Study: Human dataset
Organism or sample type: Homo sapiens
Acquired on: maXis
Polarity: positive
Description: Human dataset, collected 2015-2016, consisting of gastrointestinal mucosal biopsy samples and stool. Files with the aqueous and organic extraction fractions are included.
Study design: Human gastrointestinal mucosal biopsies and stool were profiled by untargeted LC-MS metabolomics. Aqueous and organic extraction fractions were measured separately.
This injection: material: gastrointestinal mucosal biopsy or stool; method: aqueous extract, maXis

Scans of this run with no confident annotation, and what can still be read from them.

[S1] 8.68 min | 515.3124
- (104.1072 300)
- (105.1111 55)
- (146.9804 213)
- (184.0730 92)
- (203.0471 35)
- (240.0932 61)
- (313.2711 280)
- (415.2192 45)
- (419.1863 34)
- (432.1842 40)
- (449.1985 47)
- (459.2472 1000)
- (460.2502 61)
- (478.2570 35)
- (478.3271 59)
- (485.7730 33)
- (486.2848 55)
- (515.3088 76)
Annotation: Precursor loses C4H8 to 459.2472. Low-mass fragments fit 104.1072 C5H14NO+. Possible markers: 104.1072 (choline).

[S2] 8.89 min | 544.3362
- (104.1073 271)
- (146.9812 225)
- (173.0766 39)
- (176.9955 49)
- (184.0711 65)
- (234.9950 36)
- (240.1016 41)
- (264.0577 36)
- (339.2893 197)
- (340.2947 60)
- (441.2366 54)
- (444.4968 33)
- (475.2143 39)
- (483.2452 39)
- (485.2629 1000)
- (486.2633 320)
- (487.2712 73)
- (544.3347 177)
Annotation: C26H52NNaO7P+; most likely C26H52NO7P as [M+Na]+. No structure assigned. Class: Glycerophospholipids.
Peak formulas, by exact mass: 544.3347 C26H52NNaO7P+ precursor; 485.2629 C23H43NaO7P+ (C3H9N lost); 441.2366 C21H39NaO6P+ (C5H13NO lost); 339.2893 C21H39O3+; 146.9812 C2H5NaO4P+; 104.1073 C5H14NO+

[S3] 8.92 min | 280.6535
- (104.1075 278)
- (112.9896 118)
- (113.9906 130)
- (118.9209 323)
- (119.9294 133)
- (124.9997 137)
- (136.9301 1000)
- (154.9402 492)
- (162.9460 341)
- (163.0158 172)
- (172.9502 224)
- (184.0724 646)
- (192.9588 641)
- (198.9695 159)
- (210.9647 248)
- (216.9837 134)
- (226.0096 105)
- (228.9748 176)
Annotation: Reads as inorganic or metal-containing ion.

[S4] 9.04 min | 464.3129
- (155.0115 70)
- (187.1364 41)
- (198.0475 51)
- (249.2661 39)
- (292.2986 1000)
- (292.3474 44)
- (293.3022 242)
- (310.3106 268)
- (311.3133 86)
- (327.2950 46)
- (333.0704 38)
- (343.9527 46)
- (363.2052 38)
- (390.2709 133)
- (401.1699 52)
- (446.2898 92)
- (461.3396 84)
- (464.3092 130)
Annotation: Likely the lipid LPE O-18:2 (C23H46NO6P, [M+H]+).
Peak formulas, by exact mass: 464.3092 C23H47NO6P+ precursor; 310.3106 C20H40NO+ (C3H7O5P lost); 292.2986 C20H38N+ (C3H9O6P lost)

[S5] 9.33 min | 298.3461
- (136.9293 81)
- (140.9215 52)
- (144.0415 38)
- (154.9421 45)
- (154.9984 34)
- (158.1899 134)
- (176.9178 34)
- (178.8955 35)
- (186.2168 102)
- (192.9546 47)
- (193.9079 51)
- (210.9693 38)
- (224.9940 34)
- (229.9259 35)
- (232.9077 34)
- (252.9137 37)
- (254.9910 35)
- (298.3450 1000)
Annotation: Tentative composition C20H44N+.

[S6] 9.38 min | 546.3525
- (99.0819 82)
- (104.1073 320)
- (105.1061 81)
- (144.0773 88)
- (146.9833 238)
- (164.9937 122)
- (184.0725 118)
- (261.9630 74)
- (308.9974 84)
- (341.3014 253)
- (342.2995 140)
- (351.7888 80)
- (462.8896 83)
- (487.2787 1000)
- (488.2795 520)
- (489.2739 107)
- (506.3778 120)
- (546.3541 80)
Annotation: Likely the lipid LPC 18:0 (C26H54NO7P, [M+Na]+).
Peak formulas, by exact mass: 546.3541 C26H54NNaO7P+ precursor; 487.2787 C23H45NaO7P+ (C3H9N lost); 342.2995 C20H40NO3+; 341.3014 C21H41O3+; 146.9833 C4H4O4P+; 104.1073 C5H14NO+

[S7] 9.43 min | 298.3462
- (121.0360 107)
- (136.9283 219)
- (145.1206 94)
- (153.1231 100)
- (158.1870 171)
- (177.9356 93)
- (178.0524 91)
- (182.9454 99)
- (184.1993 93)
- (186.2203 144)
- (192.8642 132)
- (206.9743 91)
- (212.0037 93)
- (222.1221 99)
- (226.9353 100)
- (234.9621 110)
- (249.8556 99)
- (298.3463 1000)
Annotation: Tentative composition C20H44N+.

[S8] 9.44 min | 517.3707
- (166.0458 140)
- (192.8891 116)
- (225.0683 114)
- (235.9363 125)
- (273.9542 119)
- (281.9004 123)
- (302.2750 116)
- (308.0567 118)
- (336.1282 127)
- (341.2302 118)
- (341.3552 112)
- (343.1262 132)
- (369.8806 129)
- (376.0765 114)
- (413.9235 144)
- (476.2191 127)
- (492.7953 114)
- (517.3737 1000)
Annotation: Tentative composition C26H54NaO8+. This ion alone may not settle the call. Much of the strong signal is not assigned to this ion.

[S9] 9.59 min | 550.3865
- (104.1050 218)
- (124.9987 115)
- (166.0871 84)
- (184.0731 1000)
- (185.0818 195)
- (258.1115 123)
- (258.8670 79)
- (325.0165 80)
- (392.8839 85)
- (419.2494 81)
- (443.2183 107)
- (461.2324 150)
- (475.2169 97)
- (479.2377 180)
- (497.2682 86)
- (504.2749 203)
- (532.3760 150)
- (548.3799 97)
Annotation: A weak lead: LPC 20:1, C28H56NO7P, [M+H]+.
Peak formulas, by exact mass: 532.3760 C28H55NO6P+ (H2O lost); 185.0818 C9H13O4+; 184.0731 C5H15NO4P+; 166.0871 C9H12NO2+; 124.9987 C2H6O4P+

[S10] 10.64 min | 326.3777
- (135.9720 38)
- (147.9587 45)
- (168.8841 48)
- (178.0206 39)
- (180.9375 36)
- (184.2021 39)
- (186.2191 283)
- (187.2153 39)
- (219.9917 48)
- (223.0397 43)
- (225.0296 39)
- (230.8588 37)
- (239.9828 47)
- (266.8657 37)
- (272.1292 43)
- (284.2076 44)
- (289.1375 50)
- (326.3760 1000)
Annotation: Tentative composition C22H48N+.

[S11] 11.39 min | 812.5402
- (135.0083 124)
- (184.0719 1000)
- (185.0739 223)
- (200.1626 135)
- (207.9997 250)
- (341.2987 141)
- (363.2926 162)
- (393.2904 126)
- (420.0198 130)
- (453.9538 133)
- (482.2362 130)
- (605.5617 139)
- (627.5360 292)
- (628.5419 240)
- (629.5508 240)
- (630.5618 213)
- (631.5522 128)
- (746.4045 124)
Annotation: Likely the lipid PS 38:4 (C44H78NO10P, [M+H]+).
Peak formulas, by exact mass: 629.5508 C41H73O4+ (C3H6NO6P lost); 628.5419 C37H75NO4P+ (C7H4O6 lost); 627.5360 C41H71O4+ (C3H8NO6P lost); 605.5617 C43H73O+; 207.9997 C5H7NO6P+; 200.1626 C11H22NO2+; 184.0719 C5H15NO4P+

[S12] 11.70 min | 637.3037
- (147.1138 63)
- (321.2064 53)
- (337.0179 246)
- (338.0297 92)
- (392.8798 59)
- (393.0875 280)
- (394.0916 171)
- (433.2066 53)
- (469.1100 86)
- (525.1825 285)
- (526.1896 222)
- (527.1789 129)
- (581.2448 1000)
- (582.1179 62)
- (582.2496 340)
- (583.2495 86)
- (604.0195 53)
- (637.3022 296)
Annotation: Precursor loses C4H8 to 581.2448. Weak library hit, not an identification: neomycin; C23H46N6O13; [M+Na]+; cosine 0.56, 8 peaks.

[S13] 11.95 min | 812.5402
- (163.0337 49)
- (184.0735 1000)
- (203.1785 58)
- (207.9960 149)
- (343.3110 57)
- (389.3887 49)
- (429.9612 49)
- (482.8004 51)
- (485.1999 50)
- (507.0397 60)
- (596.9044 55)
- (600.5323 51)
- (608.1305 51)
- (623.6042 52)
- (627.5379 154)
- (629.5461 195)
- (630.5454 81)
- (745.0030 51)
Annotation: Likely the lipid PS 38:4 (C44H78NO10P, [M+H]+).
Peak formulas, by exact mass: 630.5454 C40H72NO4+ (C4H7O6P lost); 629.5461 C41H73O4+ (C3H6NO6P lost); 627.5379 C41H71O4+ (C3H8NO6P lost); 600.5323 C39H70NO3+; 203.1785 C15H23+; 184.0735 C5H15NO4P+

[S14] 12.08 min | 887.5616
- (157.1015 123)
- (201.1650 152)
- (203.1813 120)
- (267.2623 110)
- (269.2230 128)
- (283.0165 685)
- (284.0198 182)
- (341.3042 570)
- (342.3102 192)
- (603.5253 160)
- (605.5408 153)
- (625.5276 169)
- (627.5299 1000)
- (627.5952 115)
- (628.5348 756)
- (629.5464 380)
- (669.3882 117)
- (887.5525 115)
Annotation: C47H84O13P+; most likely C47H83O13P as [M+H]+. No structure assigned. Class: Glycerophospholipids.
Peak formulas, by exact mass: 887.5525 C47H84O13P+ precursor; 629.5464 C41H73O4+; 341.3042 C21H41O3+; 283.0165 C15H8O4P+; 157.1015 C12H13+

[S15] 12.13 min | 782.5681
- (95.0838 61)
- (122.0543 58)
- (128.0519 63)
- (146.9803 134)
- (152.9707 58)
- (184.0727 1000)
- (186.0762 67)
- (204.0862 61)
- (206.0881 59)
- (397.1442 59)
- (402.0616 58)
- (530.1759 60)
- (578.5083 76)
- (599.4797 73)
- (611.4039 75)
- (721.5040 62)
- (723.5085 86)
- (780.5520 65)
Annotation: C44H81NO8P+; most likely C44H80NO8P as [M+H]+. No structure assigned. Class: Glycerophospholipids.
Peak formulas, by exact mass: 611.4039 C34H60O7P+ (C10H21NO lost); 204.0862 C8H14NO5+; 184.0727 C5H15NO4P+

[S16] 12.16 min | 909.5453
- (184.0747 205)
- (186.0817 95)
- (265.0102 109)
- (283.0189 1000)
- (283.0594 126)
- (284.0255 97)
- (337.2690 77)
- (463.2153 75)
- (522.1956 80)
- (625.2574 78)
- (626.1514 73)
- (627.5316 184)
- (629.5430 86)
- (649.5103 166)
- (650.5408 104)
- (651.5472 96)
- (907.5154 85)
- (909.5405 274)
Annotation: C47H83NaO13P+; most likely C47H83O13P as [M+Na]+. No structure assigned. Class: Glycerophospholipids.
Peak formulas, by exact mass: 909.5405 C47H83NaO13P+ precursor; 337.2690 C19H38NaO3+; 283.0594 C16H11O5+

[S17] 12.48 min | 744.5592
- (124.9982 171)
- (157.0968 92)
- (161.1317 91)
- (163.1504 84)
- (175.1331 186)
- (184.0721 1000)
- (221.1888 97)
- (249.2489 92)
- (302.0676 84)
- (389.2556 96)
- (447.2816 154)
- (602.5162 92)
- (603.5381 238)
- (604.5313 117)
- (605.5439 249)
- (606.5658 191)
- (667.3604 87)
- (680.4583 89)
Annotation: Precursor loses C2H8NO4P to 603.5381. Low-mass fragments fit 161.1317 C12H17+.

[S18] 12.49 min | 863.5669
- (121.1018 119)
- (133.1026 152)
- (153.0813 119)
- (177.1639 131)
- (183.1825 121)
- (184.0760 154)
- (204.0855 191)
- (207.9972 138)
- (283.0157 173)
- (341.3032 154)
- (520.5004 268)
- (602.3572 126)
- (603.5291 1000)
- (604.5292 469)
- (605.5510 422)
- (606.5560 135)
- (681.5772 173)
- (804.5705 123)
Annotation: A weak lead: PI 36:2, C45H83O13P, [M+H]+. This scan alone may not settle the call.
Peak formulas, by exact mass: 605.5510 C39H73O4+; 341.3032 C21H41O3+; 283.0157 C15H8O4P+; 177.1639 C13H21+; 121.1018 C9H13+

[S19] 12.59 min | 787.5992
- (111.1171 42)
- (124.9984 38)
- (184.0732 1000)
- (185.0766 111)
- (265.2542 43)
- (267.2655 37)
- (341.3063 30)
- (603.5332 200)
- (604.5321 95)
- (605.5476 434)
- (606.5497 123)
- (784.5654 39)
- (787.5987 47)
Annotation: Tentative composition C44H85NO8P+. The selected precursor is its M+1 isotope peak.

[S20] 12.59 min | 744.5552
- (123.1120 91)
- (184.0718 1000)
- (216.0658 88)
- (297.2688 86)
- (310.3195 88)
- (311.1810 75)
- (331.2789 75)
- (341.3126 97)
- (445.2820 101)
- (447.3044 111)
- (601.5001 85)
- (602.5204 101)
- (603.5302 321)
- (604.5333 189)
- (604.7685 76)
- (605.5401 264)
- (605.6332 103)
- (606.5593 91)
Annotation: Tentative composition C41H79NO8P+. Class: Glycerophospholipids.
Peak formulas, by exact mass: 603.5302 C39H71O4+ (C2H8NO4P lost); 602.5204 C35H73NO4P+ (C6H6O4 lost); 311.1810 C24H23+; 216.0658 C12H10NO3+; 184.0718 C5H15NO4P+

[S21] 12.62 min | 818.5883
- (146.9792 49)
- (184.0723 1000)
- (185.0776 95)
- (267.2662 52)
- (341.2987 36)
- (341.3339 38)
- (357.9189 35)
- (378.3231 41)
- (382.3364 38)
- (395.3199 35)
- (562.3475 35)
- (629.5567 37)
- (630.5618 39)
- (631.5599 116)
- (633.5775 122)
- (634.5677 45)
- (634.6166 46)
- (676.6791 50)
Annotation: C44H85NO10P+; most likely C44H84NO10P as [M+H]+. No structure assigned. Class: Glycerophospholipids.
Peak formulas, by exact mass: 633.5775 C41H77O4+ (C3H8NO6P lost); 378.3231 C20H44NO5+; 267.2662 C18H35O+; 184.0723 C5H15NO4P+

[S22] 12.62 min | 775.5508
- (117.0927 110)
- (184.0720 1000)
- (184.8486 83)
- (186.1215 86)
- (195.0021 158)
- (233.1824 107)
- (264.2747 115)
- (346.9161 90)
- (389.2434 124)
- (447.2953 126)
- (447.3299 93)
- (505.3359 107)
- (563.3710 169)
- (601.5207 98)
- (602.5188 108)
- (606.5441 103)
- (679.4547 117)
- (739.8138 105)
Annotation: No annotation.

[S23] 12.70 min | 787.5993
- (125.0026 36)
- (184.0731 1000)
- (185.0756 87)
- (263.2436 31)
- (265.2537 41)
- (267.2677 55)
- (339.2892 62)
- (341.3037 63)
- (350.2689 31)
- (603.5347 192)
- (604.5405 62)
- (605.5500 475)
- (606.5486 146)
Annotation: Tentative composition C44H85NO8P+. The selected precursor is its M+1 isotope peak.

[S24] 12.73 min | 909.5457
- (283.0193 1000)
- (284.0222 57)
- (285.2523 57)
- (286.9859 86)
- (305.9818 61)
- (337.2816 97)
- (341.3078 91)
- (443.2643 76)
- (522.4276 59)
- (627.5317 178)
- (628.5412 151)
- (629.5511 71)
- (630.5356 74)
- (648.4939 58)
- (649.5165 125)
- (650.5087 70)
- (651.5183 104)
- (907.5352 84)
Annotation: Likely the lipid PI 38:4 (C47H83O13P, [M+Na]+).

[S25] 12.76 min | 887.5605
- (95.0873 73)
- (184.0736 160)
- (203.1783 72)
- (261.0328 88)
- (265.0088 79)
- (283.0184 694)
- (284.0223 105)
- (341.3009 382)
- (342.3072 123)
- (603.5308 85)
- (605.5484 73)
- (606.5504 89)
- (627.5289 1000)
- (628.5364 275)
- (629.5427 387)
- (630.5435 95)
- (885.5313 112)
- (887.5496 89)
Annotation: Tentative composition C47H84O13P+. This scan alone may not settle the call.
Peak formulas, by exact mass: 605.5484 C39H73O4+; 603.5308 C39H71O4+; 283.0184 C8H12O9P+; 265.0088 C8H10O8P+; 203.1783 C15H23+
